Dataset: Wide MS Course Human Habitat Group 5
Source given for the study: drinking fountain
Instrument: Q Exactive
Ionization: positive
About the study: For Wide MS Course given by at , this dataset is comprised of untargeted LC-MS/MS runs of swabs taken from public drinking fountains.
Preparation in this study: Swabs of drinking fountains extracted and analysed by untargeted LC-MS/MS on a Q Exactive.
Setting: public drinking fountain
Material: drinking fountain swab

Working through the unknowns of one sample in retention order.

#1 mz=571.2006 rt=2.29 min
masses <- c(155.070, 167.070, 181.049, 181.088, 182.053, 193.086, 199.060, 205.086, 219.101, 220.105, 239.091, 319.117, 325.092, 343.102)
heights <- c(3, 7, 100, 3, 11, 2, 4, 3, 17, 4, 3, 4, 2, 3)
ion <- c(NA, "C9H11O3+", "C9H9O4+", NA, NA, NA, NA, NA, "C13H15O3+", NA, NA, NA, NA, NA)
Ion C26H35O14+, likely [M+H]+ of C26H34O14; structure open. (p = 0.88)

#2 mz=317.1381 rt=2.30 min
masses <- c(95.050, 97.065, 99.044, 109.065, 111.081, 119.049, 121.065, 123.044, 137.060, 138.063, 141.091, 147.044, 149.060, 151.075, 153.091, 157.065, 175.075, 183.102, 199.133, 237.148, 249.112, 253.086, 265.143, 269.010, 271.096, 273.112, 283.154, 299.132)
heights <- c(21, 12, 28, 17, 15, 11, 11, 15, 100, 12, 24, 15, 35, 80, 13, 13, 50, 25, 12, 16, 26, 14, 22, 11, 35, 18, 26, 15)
ion <- c("C6H7O+", "C6H9O+", "C5H7O2+", "C7H9O+", "C7H11O+", "C8H7O+ (C10H14O4 lost)", "C8H9O+ (C10H12O4 lost)", "C7H7O2+ (C11H14O3 lost)", "C8H9O2+ (C10H12O3 lost)", NA, "C8H13O2+ (C10H8O3 lost)", "C9H7O2+ (C9H14O3 lost)", "C9H9O2+ (C9H12O3 lost)", "C9H11O2+ (C9H10O3 lost)", "C9H13O2+ (C9H8O3 lost)", "C11H9O+ (C7H12O4 lost)", "C11H11O2+ (C7H10O3 lost)", "C10H15O3+ (C8H6O2 lost)", NA, NA, "C14H17O4+ (C4H4O lost)", "C16H13O3+ (C2H8O2 lost)", NA, NA, "C16H15O4+ (C2H6O lost)", "C16H17O4+ (C2H4O lost)", NA, NA)
Ion C18H21O5+, likely [M+H]+ of C18H20O5; structure open. (p = 0.82)

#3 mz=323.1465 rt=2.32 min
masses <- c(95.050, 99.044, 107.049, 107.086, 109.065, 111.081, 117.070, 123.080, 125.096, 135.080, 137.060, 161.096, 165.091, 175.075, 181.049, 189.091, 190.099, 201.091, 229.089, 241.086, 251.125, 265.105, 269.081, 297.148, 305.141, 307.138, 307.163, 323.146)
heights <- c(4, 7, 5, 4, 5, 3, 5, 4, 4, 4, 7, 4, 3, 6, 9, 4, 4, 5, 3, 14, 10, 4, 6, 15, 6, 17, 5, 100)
ion <- c("C6H7O+", "C5H7O2+", "C7H7O+", "C8H11+", "C7H9O+", "C7H11O+", "C9H9+", NA, NA, "C9H11O+ (C6H13NaO5 lost)", "C8H9O2+ (C7H15NaO4 lost)", "C11H13O+ (C4H11NaO5 lost)", "C10H13O2+ (C5H11NaO4 lost)", "C11H11O2+ (C4H13NaO4 lost)", "C9H9O4+ (C6H15NaO2 lost)", "C12H13O2+ (C3H11NaO4 lost)", "C12H14O2+•", "C13H13O2+ (C2H11NaO4 lost)", NA, NA, "C12H20NaO4+ (C3H4O2 lost)", "C12H18NaO5+ (C3H6O lost)", NA, NA, NA, NA, NA, "C15H24NaO6+ (precursor)")
Tentative composition C15H24NaO6+. This scan alone may not settle the call. (p = 0.77)

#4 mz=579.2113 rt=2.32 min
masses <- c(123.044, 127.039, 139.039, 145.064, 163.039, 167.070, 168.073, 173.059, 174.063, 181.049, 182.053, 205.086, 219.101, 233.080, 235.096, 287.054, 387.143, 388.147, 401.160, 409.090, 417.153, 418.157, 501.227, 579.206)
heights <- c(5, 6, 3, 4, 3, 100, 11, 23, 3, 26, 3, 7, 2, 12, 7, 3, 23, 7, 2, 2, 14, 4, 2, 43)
By mass alone: 127.039 C6H7O3+, 123.044 C7H7O2+. No formula scored well. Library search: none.

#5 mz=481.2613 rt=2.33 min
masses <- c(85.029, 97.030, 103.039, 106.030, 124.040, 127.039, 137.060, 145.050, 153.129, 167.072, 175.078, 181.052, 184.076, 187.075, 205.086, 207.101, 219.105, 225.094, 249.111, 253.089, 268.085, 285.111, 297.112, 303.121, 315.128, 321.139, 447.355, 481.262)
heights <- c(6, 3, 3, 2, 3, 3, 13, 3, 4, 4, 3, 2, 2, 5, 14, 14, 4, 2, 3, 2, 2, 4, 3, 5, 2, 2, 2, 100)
ion <- c("C4H5O2+", NA, "C4H7O3+", NA, NA, "C6H7O3+", "C8H9O2+", "C6H9O4+", NA, NA, NA, NA, NA, "C12H11O2+", "C12H13O3+", "C12H15O3+", NA, NA, "C14H17O4+", NA, NA, NA, NA, NA, "C11H23O10+ (C9H19NaO lost)", NA, NA, "C20H42NaO11+ (precursor)")
Tentatively decaethylene glycol, OCCOCCOCCOCCOCCOCCOCCOCCOCCOCCO (C20H42O11, [M+Na]+). Another ion of the same compound would help confirm this. (p = 0.53)

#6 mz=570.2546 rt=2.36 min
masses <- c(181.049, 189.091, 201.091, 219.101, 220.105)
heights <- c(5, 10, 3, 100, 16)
ion <- c("C9H9O4+", "C12H13O2+", NA, "C13H15O3+", NA)
Tentatively 5'-Methoxyisolariciresinol 3alpha-O-beta-glucopyranoside, COc1cc2c(cc1O)C(c1cc(OC)c(O)c(OC)c1)C(COC1OC(CO)C(O)C(O)C1O)C(CO)C2 or a related isomer (C27H36O12, [M+NH4]+). (p = 0.53).
Candidates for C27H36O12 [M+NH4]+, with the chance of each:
  5'-Methoxyisolariciresinol 3alpha-O-beta-glucopyranoside, COc1cc2c(cc1O)C(c1cc(OC)c(O)c(OC)c1)C(COC1OC(CO)C(O)C(O)C1O)C(CO)C2 (18%)
  Lyoniside, COc1cc(C2c3c(cc(OC)c(O)c3OC)CC(CO)C2COC2OCC(O)C(O)C2O)cc(OC)c1O (13%)
  something else (69%)

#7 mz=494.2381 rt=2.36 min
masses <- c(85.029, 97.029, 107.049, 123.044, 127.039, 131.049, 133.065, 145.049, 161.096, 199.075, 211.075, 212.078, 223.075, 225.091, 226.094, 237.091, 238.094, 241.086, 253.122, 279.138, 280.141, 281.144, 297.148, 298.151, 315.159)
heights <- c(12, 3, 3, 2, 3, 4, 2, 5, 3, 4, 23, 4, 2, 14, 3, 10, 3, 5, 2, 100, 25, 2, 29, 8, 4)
Ion C25H36NO9+, likely [M+NH4]+ of C25H32O9; structure open.

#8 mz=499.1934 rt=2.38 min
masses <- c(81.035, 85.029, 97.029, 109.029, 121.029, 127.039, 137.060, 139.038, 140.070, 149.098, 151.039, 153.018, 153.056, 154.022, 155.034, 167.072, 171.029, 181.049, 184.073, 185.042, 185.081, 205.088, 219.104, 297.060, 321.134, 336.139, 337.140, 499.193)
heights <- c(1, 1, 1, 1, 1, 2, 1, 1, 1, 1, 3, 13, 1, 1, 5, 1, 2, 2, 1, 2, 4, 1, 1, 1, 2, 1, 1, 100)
ion <- c(NA, "C4H5O2+", "C5H5O2+", "C6H5O2+", "C7H5O2+", "C6H7O3+", "C8H9O2+", "C7H7O3+", NA, NA, "C8H7O3+", "C7H5O4+", NA, NA, "C7H7O4+", NA, "C7H7O5+", "C9H9O4+", NA, "C6H10NaO5+", "C9H13O4+", NA, NA, "C13H13O8+", "C17H21O6+ (C8H11NaO3 lost)", NA, "C19H22NaO4+ (C6H10O5 lost)", "C25H32NaO9+ (precursor)")
Ion C25H32NaO9+, likely [M+Na]+ of C25H32O9; structure open. This scan alone may not settle the call. (p = 0.77)

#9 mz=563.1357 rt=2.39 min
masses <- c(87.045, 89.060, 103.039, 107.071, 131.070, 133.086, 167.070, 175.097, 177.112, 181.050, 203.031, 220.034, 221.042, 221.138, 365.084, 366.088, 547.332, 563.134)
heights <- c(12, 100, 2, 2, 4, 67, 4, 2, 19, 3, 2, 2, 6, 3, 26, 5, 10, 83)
ion <- c("C4H7O2+", "C4H9O2+", NA, NA, "C6H11O3+", "C6H13O3+", NA, NA, "C8H17O4+", NA, NA, NA, "C9H10NaO5+", NA, "C15H18NaO9+ (C9H10O5 lost)", NA, NA, "C24H28NaO14+ (precursor)")
Tentatively COc1cc(C(=O)OCC2OC(Oc3c(OC)cc(C(=O)O)cc3OC)C(O)C(O)C2O)cc(OC)c1O or a related isomer (C24H28O14, [M+Na]+). (p = 0.52).
Candidates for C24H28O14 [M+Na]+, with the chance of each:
  COc1cc(C(=O)OCC2OC(Oc3c(OC)cc(C(=O)O)cc3OC)C(O)C(O)C2O)cc(OC)c1O (41%)
  COc1cc(C(=O)OCC2OC(OC(=O)c3cc(OC)c(O)c(OC)c3)C(O)C(O)C2O)cc(OC)c1O (12%)
  something else (47%)

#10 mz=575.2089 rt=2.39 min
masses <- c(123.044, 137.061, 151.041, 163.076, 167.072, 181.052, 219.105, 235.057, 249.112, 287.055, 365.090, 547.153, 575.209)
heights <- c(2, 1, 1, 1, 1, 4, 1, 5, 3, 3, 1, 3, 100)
ion <- c("C7H7O2+", NA, NA, "C10H11O2+", NA, NA, NA, "C10H12NaO5+", "C14H17O4+", "C15H11O6+", NA, NA, "C27H36NaO12+ (precursor)")
Ion C27H36NaO12+, likely [M+Na]+ of C27H36O12; structure open. This scan alone may not settle the call. (p = 0.87).
Candidates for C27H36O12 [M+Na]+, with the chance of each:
  Lyoniside, COc1cc(C2c3c(cc(OC)c(O)c3OC)CC(CO)C2COC2OCC(O)C(O)C2O)cc(OC)c1O (8%)
  COc1cc(C2c3c(cc(OC)c(O)c3OC)CC(CO)C2COC2OC(CO)C(O)C(O)C2O)ccc1O (3%)
  something else (89%)

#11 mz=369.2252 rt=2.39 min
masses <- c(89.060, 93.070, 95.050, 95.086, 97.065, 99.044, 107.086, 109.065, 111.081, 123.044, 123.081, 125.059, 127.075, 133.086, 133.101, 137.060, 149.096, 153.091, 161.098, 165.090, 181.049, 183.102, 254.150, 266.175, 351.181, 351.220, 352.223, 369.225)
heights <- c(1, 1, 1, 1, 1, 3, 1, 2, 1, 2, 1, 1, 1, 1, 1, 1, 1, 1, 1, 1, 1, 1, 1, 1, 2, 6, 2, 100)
ion <- c("C4H9O2+", "C7H9+", "C6H7O+", "C7H11+", "C6H9O+", "C5H7O2+", "C8H11+", "C7H9O+", "C7H11O+", "C7H7O2+", NA, "C7H9O2+", "C7H11O2+", "C6H13O3+", "C10H13+", "C8H9O2+", "C10H13O+", "C9H13O2+", NA, "C10H13O2+", "C9H9O4+ (C11H24O2 lost)", "C10H15O3+ (C10H18O3 lost)", "C14H22O4+•", NA, NA, NA, NA, "C20H33O6+ (precursor)")
Tentative composition C20H33O6+. This scan alone may not settle the call. (p = 0.74).
Candidates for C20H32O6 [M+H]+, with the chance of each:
  Picronolide, CCC1OC(=O)C(C)C(=O)C(C)C(O)C(C)CC(C)C(=O)C=CC1(C)O (6%)
  C=C1C(=O)OC2(C)CCC1CC(O)C1(C)CCC(O1)C(C)(O)CCC2O (3%)
  CCC1OC(=O)C(C)C(=O)C(C)C(O)C(C)(O)CC(C)C(=O)C=CC1C (3%)
  something else (88%)

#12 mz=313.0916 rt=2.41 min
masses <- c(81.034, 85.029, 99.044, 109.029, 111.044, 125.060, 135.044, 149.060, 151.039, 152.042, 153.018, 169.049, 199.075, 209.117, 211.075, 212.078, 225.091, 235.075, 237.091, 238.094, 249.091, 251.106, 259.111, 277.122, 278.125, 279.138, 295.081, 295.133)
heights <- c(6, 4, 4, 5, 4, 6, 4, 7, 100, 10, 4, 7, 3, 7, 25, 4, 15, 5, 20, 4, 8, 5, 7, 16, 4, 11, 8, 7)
ion <- c("C5H5O+", "C4H5O2+", "C5H7O2+", "C6H5O2+", NA, "C7H9O2+ (C7H8O6 lost)", NA, "C9H9O2+ (C5H8O6 lost)", "C8H7O3+ (C6H10O5 lost)", NA, "C7H5O4+ (C7H12O4 lost)", "C8H9O4+ (C6H8O4 lost)", NA, NA, NA, NA, NA, NA, NA, NA, NA, NA, NA, NA, NA, NA, "C14H15O7+ (H2O lost)", NA)
Tentative composition C14H17O8+. (p = 0.88)

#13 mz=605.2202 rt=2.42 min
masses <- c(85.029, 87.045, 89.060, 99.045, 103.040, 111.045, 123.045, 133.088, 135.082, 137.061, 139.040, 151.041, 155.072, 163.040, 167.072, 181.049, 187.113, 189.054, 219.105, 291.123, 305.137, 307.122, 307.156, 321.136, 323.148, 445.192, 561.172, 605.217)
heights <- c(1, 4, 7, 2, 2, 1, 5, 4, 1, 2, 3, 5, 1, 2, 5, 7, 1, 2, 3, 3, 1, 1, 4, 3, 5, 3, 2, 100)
Tentative composition C28H38NaO13+. This scan alone may not settle the call.

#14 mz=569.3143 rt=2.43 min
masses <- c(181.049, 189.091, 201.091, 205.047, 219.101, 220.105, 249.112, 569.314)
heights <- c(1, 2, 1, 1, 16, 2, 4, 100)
ion <- c("C9H9O4+", "C12H13O2+", NA, NA, "C13H15O3+", NA, "C14H17O4+", "C24H50NaO13+ (precursor)")
[M+Na]+ of C24H50O13, probably dodecaethylene glycol, OCCOCCOCCOCCOCCOCCOCCOCCOCCOCCOCCOCCO. Another ion of the same compound would help confirm this. (p = 0.78)

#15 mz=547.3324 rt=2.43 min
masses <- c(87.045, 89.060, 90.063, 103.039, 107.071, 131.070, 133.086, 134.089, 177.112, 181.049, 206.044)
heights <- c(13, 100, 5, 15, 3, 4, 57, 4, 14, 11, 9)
ion <- c("C4H7O2+", "C4H9O2+ (piece *CCOCCO)", NA, "C4H7O3+", NA, NA, "C6H13O3+ (piece *CCOCCOCCO)", NA, "C8H17O4+ (piece *CCOCCOCCOCCO)", "C9H9O4+", NA)
[M+H]+ of C24H50O13, probably dodecaethylene glycol, OCCOCCOCCOCCOCCOCCOCCOCCOCCOCCOCCOCCO. (p = 0.82).
Candidates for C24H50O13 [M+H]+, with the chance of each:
  dodecaethylene glycol, OCCOCCOCCOCCOCCOCCOCCOCCOCCOCCOCCOCCO (82%)
  something else (18%)

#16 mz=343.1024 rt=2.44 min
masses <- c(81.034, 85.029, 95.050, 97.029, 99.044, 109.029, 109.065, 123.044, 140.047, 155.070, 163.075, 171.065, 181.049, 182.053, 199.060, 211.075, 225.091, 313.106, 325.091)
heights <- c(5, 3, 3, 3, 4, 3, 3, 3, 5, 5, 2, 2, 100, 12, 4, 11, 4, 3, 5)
ion <- c("C5H5O+", NA, NA, NA, NA, NA, NA, NA, NA, "C8H11O3+ (C7H8O6 lost)", NA, NA, "C9H9O4+ (C6H10O5 lost)", NA, NA, "C14H11O2+ (CH8O7 lost)", NA, NA, "C15H17O8+ (H2O lost)")
Tentatively COc1cc(C(=O)OCC2OC(O)C(O)C(O)C2O)cc(OC)c1O or a related isomer (C15H20O10, [M+H-H2O]+). (p = 0.52).
Candidates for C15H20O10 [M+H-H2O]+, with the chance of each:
  COc1cc(C(=O)OCC2OC(O)C(O)C(O)C2O)cc(OC)c1O (38%)
  Benzoic acid + 1O, 2MeO, O-Hex, COc1cc(C(=O)OC2OC(CO)C(O)C(O)C2O)cc(OC)c1O (6%)
  something else (56%)

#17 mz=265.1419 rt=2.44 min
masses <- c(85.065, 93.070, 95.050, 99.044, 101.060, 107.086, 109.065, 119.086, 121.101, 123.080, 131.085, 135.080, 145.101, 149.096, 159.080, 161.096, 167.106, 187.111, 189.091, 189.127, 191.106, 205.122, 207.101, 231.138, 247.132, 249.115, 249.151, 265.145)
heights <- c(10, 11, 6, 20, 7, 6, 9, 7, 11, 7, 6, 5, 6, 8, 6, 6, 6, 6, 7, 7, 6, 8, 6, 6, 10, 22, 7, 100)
Mass differences fit H2O to 247.132, C2H4O2 to 205.122. By mass alone: 149.096 C10H13O+, 145.101 C11H13+, 135.080 C9H11O+, 131.085 C10H11+, 121.101 C9H13+, 119.086 C9H11+, 109.065 C7H9O+, 107.086 C8H11+, 101.060 C5H9O2+, 99.044 C5H7O2+, 95.050 C6H7O+, 93.070 C7H9+, 85.065 C5H9O+. No formula scored well. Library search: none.

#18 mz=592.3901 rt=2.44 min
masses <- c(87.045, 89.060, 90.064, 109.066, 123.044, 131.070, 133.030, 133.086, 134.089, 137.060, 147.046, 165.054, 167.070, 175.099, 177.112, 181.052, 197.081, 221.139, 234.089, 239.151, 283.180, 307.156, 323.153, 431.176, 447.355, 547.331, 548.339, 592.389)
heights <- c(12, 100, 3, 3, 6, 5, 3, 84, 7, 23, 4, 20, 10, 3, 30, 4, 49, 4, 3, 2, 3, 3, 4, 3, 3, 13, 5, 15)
ion <- c("C4H7O2+", "C4H9O2+", NA, NA, "C7H7O2+", "C6H11O3+", NA, "C6H13O3+", NA, "C8H9O2+", NA, "C9H9O3+", "C9H11O3+", NA, "C8H17O4+", NA, "C10H13O4+", "C10H21O5+", NA, NA, NA, NA, NA, NA, NA, "C24H51O13+ (C2H7N lost)", NA, "C26H58NO13+ (precursor)")
Tentative composition C26H58NO13+. (p = 0.67).
Candidates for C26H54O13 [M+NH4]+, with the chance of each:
  CCOCCOCCOCCOCCOCCOCCOCCOCCOCCOCCOCCOCCO (8%)
  OCCOCCOCCOCCOCCOCCCCOCCOCCOCCOCCOCCOCCO (7%)
  something else (85%)

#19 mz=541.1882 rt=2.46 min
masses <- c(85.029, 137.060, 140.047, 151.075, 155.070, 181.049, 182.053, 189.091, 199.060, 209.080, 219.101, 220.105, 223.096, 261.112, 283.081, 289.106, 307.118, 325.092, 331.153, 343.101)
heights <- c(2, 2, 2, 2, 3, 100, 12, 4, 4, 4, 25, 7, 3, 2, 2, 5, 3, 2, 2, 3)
Tentative formulas, best first: C20H33N2O15+ 0.34. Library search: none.
